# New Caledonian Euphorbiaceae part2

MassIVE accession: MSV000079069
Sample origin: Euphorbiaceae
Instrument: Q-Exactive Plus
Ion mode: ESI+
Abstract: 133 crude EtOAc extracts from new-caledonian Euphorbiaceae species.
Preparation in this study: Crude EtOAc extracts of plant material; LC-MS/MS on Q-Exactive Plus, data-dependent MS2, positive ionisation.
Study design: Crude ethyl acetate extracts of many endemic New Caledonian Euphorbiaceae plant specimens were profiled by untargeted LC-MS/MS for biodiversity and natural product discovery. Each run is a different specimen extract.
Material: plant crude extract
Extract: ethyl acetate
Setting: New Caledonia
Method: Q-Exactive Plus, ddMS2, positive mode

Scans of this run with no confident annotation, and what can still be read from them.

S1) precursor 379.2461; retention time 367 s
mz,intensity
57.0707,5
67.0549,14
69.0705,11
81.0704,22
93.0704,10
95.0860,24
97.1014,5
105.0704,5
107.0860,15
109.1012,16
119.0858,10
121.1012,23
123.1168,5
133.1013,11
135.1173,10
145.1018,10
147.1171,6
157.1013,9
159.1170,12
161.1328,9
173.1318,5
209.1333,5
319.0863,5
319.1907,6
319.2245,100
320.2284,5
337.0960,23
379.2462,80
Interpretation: By mass alone: 157.1013 C12H13+, 119.0858 C9H11+, 109.1012 C8H13+, 107.0860 C8H11+, 95.0860 C7H11+, 93.0704 C7H9+, 81.0704 C6H9+, 69.0705 C5H9+, 67.0549 C5H7+. Formula: undetermined. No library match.

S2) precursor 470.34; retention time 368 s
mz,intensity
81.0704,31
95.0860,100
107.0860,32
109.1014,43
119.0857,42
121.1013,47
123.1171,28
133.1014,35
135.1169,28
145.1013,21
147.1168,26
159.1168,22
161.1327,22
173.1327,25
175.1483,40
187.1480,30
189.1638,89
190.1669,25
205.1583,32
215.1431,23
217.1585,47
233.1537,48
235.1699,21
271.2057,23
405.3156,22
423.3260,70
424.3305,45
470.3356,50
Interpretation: By mass alone: 173.1327 C13H17+, 119.0857 C9H11+, 109.1014 C8H13+, 107.0860 C8H11+, 95.0860 C7H11+, 81.0704 C6H9+. Formula: undetermined. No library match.

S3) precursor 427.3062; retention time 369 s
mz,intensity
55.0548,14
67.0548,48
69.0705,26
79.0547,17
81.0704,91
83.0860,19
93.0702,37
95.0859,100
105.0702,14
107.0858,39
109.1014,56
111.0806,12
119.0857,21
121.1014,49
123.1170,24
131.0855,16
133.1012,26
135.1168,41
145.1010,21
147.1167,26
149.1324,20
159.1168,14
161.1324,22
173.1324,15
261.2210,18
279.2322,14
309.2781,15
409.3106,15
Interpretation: By mass alone: 173.1324 C13H17+, 131.0855 C10H11+, 119.0857 C9H11+, 111.0806 C7H11O+, 109.1014 C8H13+, 107.0858 C8H11+, 105.0702 C8H9+, 95.0859 C7H11+, 93.0702 C7H9+, 83.0860 C6H11+, 81.0704 C6H9+, 79.0547 C6H7+, 69.0705 C5H9+, 67.0548 C5H7+, 55.0548 C4H7+. Formula: undetermined. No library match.

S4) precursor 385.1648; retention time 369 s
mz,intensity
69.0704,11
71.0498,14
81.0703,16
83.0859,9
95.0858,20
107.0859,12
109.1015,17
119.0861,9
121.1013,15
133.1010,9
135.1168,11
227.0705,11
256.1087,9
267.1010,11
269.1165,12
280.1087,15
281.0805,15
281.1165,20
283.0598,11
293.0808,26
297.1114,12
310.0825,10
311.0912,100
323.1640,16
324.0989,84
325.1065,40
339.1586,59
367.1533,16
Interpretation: By mass alone: 119.0861 C9H11+, 109.1015 C8H13+, 107.0859 C8H11+, 95.0858 C7H11+, 83.0859 C6H11+, 81.0703 C6H9+, 71.0498 C4H7O+, 69.0704 C5H9+. Formula: undetermined. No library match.

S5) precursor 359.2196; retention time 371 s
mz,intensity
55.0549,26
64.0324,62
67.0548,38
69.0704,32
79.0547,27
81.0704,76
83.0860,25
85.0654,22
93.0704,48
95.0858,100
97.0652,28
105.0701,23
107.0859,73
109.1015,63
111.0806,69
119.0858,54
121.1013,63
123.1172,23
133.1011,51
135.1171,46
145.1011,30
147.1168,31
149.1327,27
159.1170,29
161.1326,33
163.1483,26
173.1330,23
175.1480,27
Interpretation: By mass alone: 173.1330 C13H17+, 163.1483 C12H19+, 119.0858 C9H11+, 111.0806 C7H11O+, 109.1015 C8H13+, 107.0859 C8H11+, 105.0701 C8H9+, 97.0652 C6H9O+, 95.0858 C7H11+, 93.0704 C7H9+, 85.0654 C5H9O+, 83.0860 C6H11+, 81.0704 C6H9+, 79.0547 C6H7+, 69.0704 C5H9+, 67.0548 C5H7+, 55.0549 C4H7+. Formula: undetermined. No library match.

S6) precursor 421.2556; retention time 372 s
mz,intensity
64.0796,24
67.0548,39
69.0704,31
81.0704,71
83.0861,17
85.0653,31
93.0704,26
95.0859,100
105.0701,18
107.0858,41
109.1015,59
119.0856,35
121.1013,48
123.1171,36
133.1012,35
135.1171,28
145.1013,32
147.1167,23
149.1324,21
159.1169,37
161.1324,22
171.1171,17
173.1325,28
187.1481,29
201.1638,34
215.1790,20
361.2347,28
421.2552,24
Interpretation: By mass alone: 173.1325 C13H17+, 171.1171 C13H15+, 119.0856 C9H11+, 109.1015 C8H13+, 107.0858 C8H11+, 105.0701 C8H9+, 95.0859 C7H11+, 93.0704 C7H9+, 85.0653 C5H9O+, 83.0861 C6H11+, 81.0704 C6H9+, 69.0704 C5H9+, 67.0548 C5H7+. Formula: undetermined. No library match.

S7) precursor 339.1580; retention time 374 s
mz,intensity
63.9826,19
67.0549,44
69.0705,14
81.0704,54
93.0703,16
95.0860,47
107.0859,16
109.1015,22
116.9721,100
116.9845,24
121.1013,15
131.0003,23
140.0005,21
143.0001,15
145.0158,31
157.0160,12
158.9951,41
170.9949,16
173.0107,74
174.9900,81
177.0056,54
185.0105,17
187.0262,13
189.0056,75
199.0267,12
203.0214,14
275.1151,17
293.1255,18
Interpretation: By mass alone: 109.1015 C8H13+, 107.0859 C8H11+, 95.0860 C7H11+, 93.0703 C7H9+, 81.0704 C6H9+, 69.0705 C5H9+, 67.0549 C5H7+. Formula: undetermined. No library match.

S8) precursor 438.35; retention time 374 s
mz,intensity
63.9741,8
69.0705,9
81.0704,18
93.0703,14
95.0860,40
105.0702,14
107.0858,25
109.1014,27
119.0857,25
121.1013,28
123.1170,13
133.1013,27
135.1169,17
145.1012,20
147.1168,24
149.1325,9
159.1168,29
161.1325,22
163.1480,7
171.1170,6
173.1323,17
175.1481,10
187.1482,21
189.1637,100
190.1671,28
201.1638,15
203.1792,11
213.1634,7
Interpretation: By mass alone: 173.1323 C13H17+, 171.1170 C13H15+, 163.1480 C12H19+, 119.0857 C9H11+, 109.1014 C8H13+, 107.0858 C8H11+, 105.0702 C8H9+, 95.0860 C7H11+, 93.0703 C7H9+, 81.0704 C6H9+, 69.0705 C5H9+. Formula: undetermined. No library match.

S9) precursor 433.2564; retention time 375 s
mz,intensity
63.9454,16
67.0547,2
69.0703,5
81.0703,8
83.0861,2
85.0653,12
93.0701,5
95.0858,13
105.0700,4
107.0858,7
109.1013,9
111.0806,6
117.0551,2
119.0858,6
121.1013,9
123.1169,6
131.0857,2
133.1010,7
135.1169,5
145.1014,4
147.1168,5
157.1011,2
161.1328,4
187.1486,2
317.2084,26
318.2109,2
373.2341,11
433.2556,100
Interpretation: By mass alone: 157.1011 C12H13+, 131.0857 C10H11+, 119.0858 C9H11+, 117.0551 C5H9O3+, 111.0806 C7H11O+, 109.1013 C8H13+, 107.0858 C8H11+, 105.0700 C8H9+, 95.0858 C7H11+, 93.0701 C7H9+, 85.0653 C5H9O+, 83.0861 C6H11+, 81.0703 C6H9+, 69.0703 C5H9+, 67.0547 C5H7+. Formula: undetermined. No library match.

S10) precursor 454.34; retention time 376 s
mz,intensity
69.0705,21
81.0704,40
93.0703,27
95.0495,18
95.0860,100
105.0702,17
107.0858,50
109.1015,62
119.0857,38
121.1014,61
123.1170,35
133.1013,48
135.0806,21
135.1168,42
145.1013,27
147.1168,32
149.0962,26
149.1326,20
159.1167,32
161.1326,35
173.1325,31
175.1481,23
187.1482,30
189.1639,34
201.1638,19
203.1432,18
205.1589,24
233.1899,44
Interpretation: Best ion formula, uncertain: C30H45O3+. What was isolated is the M+1 isotope of that ion. Estimated probability 0.88.

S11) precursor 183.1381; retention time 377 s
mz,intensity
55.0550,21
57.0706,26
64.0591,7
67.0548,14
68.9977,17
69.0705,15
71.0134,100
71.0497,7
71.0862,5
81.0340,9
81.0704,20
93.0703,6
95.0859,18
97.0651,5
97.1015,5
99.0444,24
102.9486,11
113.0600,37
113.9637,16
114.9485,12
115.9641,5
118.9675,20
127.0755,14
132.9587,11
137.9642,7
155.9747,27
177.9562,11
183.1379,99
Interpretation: By mass alone: 127.0755 C7H11O2+, 113.0600 C6H9O2+, 99.0444 C5H7O2+, 97.1015 C7H13+, 95.0859 C7H11+, 93.0703 C7H9+, 81.0704 C6H9+, 81.0340 C5H5O+, 71.0497 C4H7O+, 71.0134 C3H3O2+, 69.0705 C5H9+, 67.0548 C5H7+, 57.0706 C4H9+, 55.0550 C4H7+. Formula: undetermined. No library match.

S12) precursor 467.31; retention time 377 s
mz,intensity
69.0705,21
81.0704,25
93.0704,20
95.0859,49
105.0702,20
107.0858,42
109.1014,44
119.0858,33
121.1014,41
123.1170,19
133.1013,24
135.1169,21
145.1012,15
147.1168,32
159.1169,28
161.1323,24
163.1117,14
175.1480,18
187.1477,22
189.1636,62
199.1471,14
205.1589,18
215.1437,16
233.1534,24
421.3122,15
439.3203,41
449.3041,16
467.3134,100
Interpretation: By mass alone: 119.0858 C9H11+, 109.1014 C8H13+, 107.0858 C8H11+, 105.0702 C8H9+, 95.0859 C7H11+, 93.0704 C7H9+, 81.0704 C6H9+, 69.0705 C5H9+. Formula: undetermined. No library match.

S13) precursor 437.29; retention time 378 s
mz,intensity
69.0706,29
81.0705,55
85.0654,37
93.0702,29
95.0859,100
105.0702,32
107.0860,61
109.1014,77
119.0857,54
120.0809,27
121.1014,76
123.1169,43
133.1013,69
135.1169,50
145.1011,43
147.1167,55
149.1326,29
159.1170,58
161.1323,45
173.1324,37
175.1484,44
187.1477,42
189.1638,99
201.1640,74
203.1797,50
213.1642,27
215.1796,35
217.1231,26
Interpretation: By mass alone: 173.1324 C13H17+, 120.0809 C8H10N+, 119.0857 C9H11+, 109.1014 C8H13+, 107.0860 C8H11+, 105.0702 C8H9+, 95.0859 C7H11+, 93.0702 C7H9+, 85.0654 C5H9O+, 81.0705 C6H9+, 69.0706 C5H9+. Possible markers: 120.0809 (phenylalanine immonium). Formula: undetermined. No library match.

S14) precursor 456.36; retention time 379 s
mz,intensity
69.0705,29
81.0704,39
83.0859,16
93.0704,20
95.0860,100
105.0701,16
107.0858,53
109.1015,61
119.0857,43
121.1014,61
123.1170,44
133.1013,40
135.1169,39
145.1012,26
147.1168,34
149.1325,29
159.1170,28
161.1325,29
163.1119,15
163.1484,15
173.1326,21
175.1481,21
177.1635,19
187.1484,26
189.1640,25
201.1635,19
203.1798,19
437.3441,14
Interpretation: By mass alone: 173.1326 C13H17+, 163.1484 C12H19+, 163.1119 C11H15O+, 119.0857 C9H11+, 109.1015 C8H13+, 107.0858 C8H11+, 105.0701 C8H9+, 95.0860 C7H11+, 93.0704 C7H9+, 83.0859 C6H11+, 81.0704 C6H9+, 69.0705 C5H9+. Formula: undetermined. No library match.

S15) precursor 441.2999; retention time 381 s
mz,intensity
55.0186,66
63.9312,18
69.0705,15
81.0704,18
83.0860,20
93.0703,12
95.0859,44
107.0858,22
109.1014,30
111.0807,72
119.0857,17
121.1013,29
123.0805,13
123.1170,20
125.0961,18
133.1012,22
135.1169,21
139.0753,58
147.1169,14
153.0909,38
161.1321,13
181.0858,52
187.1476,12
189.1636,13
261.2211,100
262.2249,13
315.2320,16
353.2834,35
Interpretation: By mass alone: 125.0961 C8H13O+, 123.0805 C8H11O+, 119.0857 C9H11+, 111.0807 C7H11O+, 109.1014 C8H13+, 107.0858 C8H11+, 95.0859 C7H11+, 93.0703 C7H9+, 83.0860 C6H11+, 81.0704 C6H9+, 69.0705 C5H9+, 55.0186 C3H3O+. Formula: undetermined. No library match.

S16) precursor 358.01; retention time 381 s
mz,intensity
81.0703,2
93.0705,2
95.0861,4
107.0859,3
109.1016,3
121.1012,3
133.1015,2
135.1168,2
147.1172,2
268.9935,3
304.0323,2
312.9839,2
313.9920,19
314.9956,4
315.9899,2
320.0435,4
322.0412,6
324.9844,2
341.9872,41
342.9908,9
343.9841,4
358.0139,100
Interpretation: Likely inorganic or metal-containing ion. This scan alone may not settle the call. Estimated probability 0.78.

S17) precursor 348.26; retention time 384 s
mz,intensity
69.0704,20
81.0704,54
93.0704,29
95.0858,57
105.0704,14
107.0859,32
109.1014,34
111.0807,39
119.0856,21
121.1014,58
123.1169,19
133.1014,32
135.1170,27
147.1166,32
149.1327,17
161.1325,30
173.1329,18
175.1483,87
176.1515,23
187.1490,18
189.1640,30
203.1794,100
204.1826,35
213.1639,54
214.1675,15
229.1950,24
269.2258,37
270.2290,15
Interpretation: The ion is C22H35O3+. What was isolated is the M+1 isotope of that ion. Estimated probability 0.91.

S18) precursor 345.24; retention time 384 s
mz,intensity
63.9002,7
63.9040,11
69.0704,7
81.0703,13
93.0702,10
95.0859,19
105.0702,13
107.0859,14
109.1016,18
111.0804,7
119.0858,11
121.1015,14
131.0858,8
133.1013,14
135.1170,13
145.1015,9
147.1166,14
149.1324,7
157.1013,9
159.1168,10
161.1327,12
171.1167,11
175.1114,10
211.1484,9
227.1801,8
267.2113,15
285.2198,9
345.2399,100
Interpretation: By mass alone: 131.0858 C10H11+, 119.0858 C9H11+, 111.0804 C7H11O+, 109.1016 C8H13+, 107.0859 C8H11+, 105.0702 C8H9+, 95.0859 C7H11+, 93.0702 C7H9+, 81.0703 C6H9+, 69.0704 C5H9+. Formula: undetermined. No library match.

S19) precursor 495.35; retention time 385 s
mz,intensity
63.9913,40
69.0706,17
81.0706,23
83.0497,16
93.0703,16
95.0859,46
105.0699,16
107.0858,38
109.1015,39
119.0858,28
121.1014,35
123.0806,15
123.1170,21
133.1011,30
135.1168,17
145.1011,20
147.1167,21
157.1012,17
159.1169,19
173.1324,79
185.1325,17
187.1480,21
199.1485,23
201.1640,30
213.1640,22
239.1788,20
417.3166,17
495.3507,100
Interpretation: By mass alone: 173.1324 C13H17+, 157.1012 C12H13+, 123.0806 C8H11O+, 119.0858 C9H11+, 109.1015 C8H13+, 107.0858 C8H11+, 105.0699 C8H9+, 95.0859 C7H11+, 93.0703 C7H9+, 83.0497 C5H7O+, 81.0706 C6H9+, 69.0706 C5H9+. Formula: undetermined. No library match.
